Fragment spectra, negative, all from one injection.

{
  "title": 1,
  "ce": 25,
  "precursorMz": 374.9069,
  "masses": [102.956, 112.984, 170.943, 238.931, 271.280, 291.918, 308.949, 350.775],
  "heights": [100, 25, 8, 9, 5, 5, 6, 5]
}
Reads as salt cluster ion (C5H5O10ClNa5-). Elutes at 20.2 min.

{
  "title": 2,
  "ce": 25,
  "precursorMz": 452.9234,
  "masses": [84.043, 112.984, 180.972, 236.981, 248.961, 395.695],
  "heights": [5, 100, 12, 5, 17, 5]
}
Reads as inorganic or metal-containing ion. Elutes at 20.2 min.

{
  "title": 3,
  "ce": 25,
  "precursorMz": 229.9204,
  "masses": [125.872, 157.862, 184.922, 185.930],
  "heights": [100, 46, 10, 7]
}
Reads as inorganic or metal-containing ion. Elutes at 20.2 min.

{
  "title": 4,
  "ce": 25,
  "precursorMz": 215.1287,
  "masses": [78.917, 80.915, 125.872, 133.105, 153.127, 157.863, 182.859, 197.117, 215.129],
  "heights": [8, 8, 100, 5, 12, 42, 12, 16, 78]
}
Best ion formula, uncertain: C11H19O4-. This scan alone may not settle the call. Some main peaks are unassigned, so the spectrum may be mixed. Elutes at 20.2 min.

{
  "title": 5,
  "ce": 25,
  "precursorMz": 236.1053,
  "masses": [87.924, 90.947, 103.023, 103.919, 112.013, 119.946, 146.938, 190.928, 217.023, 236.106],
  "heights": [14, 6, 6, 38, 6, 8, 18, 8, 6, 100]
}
Reads as inorganic or metal-containing ion. The spectrum may be mixed. Elutes at 20.1 min.

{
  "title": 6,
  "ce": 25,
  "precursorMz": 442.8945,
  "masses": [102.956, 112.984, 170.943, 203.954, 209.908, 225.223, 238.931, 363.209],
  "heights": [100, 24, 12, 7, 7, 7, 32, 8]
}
Reads as inorganic or metal-containing ion. Elutes at 20.2 min.

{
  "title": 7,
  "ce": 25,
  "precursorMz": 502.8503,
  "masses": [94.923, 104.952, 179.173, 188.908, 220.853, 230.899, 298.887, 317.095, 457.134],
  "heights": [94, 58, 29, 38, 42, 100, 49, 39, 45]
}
Reads as inorganic or metal-containing ion. Elutes at 20.2 min.

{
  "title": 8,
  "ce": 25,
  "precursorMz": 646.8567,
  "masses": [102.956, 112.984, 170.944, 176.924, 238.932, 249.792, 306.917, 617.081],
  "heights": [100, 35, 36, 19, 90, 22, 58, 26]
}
Reads as inorganic or metal-containing ion. Elutes at 20.2 min.

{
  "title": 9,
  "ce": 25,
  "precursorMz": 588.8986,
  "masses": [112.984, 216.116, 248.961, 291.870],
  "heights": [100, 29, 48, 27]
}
Reads as inorganic or metal-containing ion. Elutes at 20.1 min.

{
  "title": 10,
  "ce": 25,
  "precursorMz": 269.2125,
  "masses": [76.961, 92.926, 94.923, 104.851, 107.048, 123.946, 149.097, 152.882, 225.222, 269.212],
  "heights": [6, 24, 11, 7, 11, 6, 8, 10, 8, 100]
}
Best ion formula, uncertain: C16H29O3-. This scan alone may not settle the call. The spectrum may be mixed. Elutes at 20.2 min.

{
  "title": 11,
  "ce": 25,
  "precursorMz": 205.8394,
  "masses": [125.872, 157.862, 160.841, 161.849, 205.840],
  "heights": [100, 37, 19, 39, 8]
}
Reads as inorganic or metal-containing ion. Elutes at 20.1 min.

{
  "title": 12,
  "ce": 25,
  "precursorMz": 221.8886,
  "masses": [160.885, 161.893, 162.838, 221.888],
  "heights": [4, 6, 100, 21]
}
Reads as inorganic or metal-containing ion. Elutes at 20.2 min.

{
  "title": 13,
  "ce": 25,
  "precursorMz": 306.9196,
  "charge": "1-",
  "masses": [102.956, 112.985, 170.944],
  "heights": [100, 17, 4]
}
Reads as inorganic or metal-containing ion. Elutes at 20.2 min.

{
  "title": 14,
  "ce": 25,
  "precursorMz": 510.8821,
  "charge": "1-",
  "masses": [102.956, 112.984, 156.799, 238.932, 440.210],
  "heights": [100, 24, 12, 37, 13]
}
Reads as inorganic or metal-containing ion. Elutes at 20.2 min.

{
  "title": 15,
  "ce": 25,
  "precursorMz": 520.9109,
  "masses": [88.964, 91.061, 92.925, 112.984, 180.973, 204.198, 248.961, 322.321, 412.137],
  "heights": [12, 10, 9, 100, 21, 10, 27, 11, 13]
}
Reads as inorganic or metal-containing ion. Elutes at 20.2 min.

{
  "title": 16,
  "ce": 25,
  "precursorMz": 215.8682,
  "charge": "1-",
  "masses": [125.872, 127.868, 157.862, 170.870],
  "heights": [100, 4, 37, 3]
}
Reads as inorganic or metal-containing ion. Elutes at 20.1 min.

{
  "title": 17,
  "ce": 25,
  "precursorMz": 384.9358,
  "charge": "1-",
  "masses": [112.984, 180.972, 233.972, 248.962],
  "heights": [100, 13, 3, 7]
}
Reads as salt cluster ion (C6O6F9Na2-). Elutes at 20.2 min.

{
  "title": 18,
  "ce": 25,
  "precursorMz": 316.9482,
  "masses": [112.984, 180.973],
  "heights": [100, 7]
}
Reads as inorganic or metal-containing ion. Elutes at 20.2 min.

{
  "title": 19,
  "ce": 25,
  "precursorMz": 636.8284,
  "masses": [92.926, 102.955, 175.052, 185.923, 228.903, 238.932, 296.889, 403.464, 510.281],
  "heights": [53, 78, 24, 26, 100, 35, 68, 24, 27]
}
Reads as inorganic or metal-containing ion. Elutes at 20.2 min.

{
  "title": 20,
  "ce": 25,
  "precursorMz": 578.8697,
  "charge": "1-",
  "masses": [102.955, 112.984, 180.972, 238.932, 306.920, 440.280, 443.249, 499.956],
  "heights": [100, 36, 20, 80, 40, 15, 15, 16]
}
Reads as inorganic or metal-containing ion. Elutes at 20.2 min.

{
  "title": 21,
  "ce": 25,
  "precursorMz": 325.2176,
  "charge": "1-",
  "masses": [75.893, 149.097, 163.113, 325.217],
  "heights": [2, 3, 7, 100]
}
Peaks explained: 163.113 C11H15O-, 149.097 C10H13O-. Ion C22H29O2-, likely [M-H]- of C22H30O2; structure open. Elutes at 20.2 min.
Chance of each structure for C22H30O2 [M-H]-: Cc1cc(Cc2cc(C(C)(C)C)ccc2O)c(O)c(C(C)(C)C)c1: 0.06; Cc1cc(Cc2cccc(C(C)(C)C)c2O)c(O)c(C(C)(C)C)c1: 0.03; Cc1cc(Cc2ccc(C(C)(C)C)cc2O)c(O)c(C(C)(C)C)c1: 0.03; not listed: 0.88

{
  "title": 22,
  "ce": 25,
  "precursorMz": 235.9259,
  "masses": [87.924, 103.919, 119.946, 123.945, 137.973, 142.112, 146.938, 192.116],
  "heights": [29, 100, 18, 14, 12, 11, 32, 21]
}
Reads as inorganic or metal-containing ion. Elutes at 20.2 min.

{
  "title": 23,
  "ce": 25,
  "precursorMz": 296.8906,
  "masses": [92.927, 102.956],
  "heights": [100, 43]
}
Reads as salt cluster ion (C3H3O6Cl2Na4-). This scan alone may not settle the call. Elutes at 20.1 min.

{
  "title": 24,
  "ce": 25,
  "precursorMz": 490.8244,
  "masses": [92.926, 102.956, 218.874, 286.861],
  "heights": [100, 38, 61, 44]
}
Reads as inorganic or metal-containing ion. Elutes at 20.2 min.

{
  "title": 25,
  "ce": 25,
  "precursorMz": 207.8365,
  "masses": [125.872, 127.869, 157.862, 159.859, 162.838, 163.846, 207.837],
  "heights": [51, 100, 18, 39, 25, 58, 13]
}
Reads as inorganic or metal-containing ion. Elutes at 20.2 min.

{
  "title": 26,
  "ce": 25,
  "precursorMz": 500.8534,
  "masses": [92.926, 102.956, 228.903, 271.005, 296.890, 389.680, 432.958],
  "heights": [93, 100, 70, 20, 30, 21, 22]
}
Reads as inorganic or metal-containing ion. Elutes at 20.2 min.

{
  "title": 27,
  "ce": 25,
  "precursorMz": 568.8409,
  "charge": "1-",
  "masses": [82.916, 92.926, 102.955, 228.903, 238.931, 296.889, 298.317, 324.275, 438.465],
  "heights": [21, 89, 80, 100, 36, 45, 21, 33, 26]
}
Reads as inorganic or metal-containing ion. Elutes at 20.2 min.

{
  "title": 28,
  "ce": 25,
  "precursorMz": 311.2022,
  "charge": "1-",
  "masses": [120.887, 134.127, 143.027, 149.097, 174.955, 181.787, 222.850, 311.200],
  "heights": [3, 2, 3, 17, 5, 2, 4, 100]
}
Ion C21H27O2-, likely [M-H]- of C21H28O2; structure open. Elutes at 20.2 min.

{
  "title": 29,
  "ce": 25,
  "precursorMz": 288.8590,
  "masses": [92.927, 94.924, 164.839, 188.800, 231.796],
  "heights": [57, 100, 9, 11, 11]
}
Reads as inorganic or metal-containing ion. This scan alone may not settle the call. Elutes at 20.2 min.

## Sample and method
Species: Homo sapiens
MS platform: Thermo Q Exactive Orbitrap
Sample: strain: RCC4; extract: methanol-chloroform lipid extraction; genotype: STBD1 knockdown (shSTBD1); material: renal cancer cells; method: negative ion mode; medium: DMEM with 10% fetal bovine serum
Study: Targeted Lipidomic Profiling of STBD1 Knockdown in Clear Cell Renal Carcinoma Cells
